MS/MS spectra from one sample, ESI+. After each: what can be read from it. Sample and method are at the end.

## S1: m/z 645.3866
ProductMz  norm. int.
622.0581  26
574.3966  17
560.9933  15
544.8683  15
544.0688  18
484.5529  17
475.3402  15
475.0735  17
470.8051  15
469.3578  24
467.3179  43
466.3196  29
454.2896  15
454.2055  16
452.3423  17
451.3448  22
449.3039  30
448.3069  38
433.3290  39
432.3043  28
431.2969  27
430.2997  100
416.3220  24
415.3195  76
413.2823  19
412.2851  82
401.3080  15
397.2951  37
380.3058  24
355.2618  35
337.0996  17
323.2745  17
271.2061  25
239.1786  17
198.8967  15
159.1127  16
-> Best ion formula, uncertain: C33H57O12+. A better scan would help confirm this. Eluted at 192 s.

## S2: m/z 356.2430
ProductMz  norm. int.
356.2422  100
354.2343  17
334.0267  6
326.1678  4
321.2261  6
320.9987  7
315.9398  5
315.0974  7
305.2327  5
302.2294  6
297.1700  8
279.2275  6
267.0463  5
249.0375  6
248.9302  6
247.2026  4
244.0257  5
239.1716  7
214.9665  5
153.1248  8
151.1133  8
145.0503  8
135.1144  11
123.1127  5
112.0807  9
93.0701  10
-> Best ion formula, uncertain: C19H34NO5+. A better scan would help confirm this. Eluted at 194 s.

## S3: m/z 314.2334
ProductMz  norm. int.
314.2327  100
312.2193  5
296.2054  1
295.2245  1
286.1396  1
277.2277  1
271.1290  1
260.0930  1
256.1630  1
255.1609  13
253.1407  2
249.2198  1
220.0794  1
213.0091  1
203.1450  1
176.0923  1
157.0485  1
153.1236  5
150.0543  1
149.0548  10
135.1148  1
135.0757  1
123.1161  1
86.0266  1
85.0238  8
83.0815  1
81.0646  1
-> Ion formula C17H32NO4+; adduct and structure open. A better scan would help confirm this. Eluted at 196 s.

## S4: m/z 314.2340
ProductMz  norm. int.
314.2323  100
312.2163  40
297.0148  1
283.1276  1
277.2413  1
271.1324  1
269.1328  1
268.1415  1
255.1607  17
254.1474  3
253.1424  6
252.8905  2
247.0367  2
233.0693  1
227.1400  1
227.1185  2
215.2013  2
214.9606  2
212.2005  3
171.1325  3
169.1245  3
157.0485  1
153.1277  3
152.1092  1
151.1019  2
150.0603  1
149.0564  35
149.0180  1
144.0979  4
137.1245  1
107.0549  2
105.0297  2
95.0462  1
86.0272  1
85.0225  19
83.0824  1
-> Ion formula C17H32NO4+; adduct and structure open. A better scan would help confirm this. Eluted at 196 s.

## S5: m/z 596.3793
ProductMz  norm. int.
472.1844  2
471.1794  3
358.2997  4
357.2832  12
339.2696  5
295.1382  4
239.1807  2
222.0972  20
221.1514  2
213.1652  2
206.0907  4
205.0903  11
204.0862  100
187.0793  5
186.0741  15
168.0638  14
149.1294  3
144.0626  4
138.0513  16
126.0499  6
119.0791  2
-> Tentatively CC(=O)NC1C(OC2CCC3(C)C(C2)C(O)CC2C4CCC(C(C)CCC(=O)O)C4(C)CCC23)OC(CO)C(O)C1O or a related isomer (C32H53NO9, [M+H]+). Likely class: Steroids and steroid derivatives. Eluted at 198 s.
Candidates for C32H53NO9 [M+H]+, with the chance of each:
CC(=O)NC1C(OC2CC3C4CCC(C(C)CCC(=O)O)C4(C)CCC3C3(C)CCC(O)CC23)OC(CO)C(O)C1O 17%
CC(=O)NC1C(OC2CCC3(C)C(CCC4C3CC(O)C3(C)C(C(C)CCC(=O)O)CCC43)C2)OC(CO)C(O)C1O 17%
CC(=O)NC1C(OC2CCC3(C)C(C2)CC(O)C2C3CCC3(C)C(C(C)CCC(=O)O)CCC23)OC(CO)C(O)C1O 10%
CC(=O)NC1C(OC2CCC3(C)C(C2)C(O)CC2C4CCC(C(C)CCC(=O)O)C4(C)CCC23)OC(CO)C(O)C1O 8%
CC(=O)NC1C(OC2CC3CC(O)CCC3(C)C3CCC4(C)C(C(C)CCC(=O)O)CCC4C23)OC(CO)C(O)C1O 7%
something else 41%
Annotated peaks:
168.0638 C8H10NO3+
186.0741 C8H12NO4+
204.0862 C8H14NO5+
222.0972 C8H16NO6+

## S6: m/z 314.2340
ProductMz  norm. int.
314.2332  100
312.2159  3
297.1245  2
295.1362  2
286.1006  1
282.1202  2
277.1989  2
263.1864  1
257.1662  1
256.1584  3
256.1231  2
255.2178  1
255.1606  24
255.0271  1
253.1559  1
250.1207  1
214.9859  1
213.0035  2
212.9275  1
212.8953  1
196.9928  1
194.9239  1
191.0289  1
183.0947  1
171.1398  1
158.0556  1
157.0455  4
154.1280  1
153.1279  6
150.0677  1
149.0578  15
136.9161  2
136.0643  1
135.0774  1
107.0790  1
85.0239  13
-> Best ion formula, uncertain: C17H32NO4+. A better scan would help confirm this. Eluted at 200 s.

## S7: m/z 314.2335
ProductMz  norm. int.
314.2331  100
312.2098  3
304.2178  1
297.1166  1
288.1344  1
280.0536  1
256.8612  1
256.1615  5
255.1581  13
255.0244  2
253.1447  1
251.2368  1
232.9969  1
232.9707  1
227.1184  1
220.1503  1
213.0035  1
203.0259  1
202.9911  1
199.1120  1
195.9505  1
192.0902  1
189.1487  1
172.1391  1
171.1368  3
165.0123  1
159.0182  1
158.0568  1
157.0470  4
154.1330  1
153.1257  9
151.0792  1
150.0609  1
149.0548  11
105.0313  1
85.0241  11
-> Ion formula C17H32NO4+; adduct and structure open. Eluted at 201 s.

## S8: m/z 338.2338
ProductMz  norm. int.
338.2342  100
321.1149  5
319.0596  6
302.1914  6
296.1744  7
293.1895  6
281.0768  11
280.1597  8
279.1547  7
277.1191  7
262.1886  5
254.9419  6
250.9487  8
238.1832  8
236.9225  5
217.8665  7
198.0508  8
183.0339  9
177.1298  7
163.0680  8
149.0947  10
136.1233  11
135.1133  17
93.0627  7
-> Best ion formula, uncertain: C19H32NO4+. A better scan would help confirm this. Eluted at 201 s.

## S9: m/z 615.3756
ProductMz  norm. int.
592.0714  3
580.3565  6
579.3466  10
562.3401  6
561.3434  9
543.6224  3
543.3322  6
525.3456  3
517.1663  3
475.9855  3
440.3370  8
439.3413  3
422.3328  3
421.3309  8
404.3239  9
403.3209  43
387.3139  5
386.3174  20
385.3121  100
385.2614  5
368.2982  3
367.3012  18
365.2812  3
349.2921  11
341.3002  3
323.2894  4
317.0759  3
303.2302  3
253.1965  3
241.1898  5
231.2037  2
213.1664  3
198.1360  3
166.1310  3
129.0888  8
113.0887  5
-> Likely formula C32H54O11 ([M+H]+, ion C32H55O11+). Eluted at 201 s.

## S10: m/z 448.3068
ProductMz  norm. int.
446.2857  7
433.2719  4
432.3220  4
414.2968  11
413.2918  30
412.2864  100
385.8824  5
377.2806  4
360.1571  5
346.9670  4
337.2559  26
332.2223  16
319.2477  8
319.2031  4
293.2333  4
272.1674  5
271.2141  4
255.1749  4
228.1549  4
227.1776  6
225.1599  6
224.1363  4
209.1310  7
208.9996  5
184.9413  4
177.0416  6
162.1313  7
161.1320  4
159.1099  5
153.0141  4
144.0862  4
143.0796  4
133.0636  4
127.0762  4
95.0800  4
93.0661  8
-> Ion formula C26H42NO5+; adduct and structure open. Eluted at 203 s.

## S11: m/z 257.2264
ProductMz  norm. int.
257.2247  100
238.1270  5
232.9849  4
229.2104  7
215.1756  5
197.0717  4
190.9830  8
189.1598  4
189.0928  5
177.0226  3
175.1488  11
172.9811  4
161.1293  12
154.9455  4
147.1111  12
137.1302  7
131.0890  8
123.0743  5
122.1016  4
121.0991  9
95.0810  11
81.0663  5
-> Best ion formula, uncertain: C19H29+. A better scan would help confirm this. Eluted at 203 s.

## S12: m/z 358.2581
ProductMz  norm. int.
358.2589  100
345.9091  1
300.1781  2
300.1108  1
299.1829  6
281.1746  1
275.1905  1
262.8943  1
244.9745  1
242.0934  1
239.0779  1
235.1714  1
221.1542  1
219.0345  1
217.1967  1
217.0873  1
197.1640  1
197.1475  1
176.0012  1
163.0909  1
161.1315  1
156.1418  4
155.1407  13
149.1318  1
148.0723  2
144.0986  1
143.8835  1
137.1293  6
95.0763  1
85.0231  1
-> Likely formula C19H35NO5 ([M+H]+, ion C19H36NO5+). A better scan would help confirm this. Eluted at 204 s.
Annotated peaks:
149.1318 C11H17+
155.1407 C10H19O+
161.1315 C12H17+
281.1746 C16H25O4+
299.1829 C16H27O5+
300.1781 C15H26NO5+
358.2589 C19H36NO5+ precursor

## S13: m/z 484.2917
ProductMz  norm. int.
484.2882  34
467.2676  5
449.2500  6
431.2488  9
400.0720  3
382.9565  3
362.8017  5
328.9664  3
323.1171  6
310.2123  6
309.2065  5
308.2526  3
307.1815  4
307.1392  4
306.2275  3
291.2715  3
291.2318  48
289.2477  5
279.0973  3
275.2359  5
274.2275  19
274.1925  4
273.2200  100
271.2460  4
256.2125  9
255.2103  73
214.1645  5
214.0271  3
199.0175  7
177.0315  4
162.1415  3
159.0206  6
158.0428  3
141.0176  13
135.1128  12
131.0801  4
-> [M+NH4]+ of C25H38O8; probably Androsterone glucuronide, CC12CCC3C(CCC4CC(OC5OC(C(=O)O)C(O)C(O)C5O)CCC43C)C1CCC2=O or a near isomer. Likely class: Steroids and steroid derivatives. Eluted at 206 s.
Candidates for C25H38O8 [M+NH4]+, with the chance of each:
Androsterone glucuronide, CC12CCC3C(CCC4CC(OC5OC(C(=O)O)C(O)C(O)C5O)CCC43C)C1CCC2=O 73%
5alpha-dihydrotestosterone 17-O-(beta-glucuronate), CC12CCC(=O)CC1CCC1C2CCC2(C)C(OC3OC(C(=O)O)C(O)C(O)C3O)CCC12 12%
something else 15%
Annotated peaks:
141.0176 C6H5O4+
255.2103 C19H27+
273.2200 C19H29O+
275.2359 C19H31O+
289.2477 C20H33O+
291.2318 C19H31O2+
309.2065 C18H29O4+
449.2500 C25H37O7+
484.2882 C25H42NO8+ precursor

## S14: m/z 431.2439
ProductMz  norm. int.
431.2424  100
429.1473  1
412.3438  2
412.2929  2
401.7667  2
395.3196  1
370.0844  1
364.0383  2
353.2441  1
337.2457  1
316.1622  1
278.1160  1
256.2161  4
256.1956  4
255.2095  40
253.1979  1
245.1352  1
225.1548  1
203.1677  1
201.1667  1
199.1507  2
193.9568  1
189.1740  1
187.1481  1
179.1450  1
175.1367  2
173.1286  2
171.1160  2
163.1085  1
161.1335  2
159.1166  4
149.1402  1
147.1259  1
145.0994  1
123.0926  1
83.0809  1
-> Ion formula C25H35O6+; adduct and structure open. Likely class: Steroids and steroid derivatives. A better scan would help confirm this. Eluted at 207 s.
Candidates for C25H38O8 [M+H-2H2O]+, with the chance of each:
Androsterone glucuronide, CC12CCC3C(CCC4CC(OC5OC(C(=O)O)C(O)C(O)C5O)CCC43C)C1CCC2=O 30%
something else 70%
Annotated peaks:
159.1166 C12H15+
171.1160 C13H15+
255.2095 C19H27+
431.2424 C25H35O6+ precursor

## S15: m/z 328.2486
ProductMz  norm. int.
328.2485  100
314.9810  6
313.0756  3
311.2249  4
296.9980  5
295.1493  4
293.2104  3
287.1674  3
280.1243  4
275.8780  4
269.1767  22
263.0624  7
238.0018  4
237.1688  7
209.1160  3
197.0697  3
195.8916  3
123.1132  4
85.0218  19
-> Ion formula C18H34NO4+; adduct and structure open. A better scan would help confirm this. Eluted at 213 s.

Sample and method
Species: Homo sapiens
MS platform: maXis
Material: urine
Clinical group: healthy
Title: DrugMetabolism
Tags: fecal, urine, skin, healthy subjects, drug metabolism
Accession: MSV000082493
